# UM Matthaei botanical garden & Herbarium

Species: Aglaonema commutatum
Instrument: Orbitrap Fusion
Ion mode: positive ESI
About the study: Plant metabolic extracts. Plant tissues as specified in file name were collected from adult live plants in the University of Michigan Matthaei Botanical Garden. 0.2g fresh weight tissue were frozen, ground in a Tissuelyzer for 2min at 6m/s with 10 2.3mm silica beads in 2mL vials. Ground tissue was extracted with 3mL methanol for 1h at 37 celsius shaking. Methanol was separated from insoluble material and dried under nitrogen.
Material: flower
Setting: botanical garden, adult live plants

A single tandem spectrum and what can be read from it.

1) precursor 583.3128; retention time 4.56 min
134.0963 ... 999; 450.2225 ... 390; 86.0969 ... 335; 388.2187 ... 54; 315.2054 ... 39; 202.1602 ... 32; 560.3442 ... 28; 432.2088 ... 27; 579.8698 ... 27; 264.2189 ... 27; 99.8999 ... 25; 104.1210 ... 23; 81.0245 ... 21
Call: Ion formula probably C31H43N4O7+.
Peak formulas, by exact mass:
  m/z 450.2225 C22H32N3O7+ loss of C9H11N
  m/z 134.0963 C9H12N+
  m/z 86.0969 C5H12N+
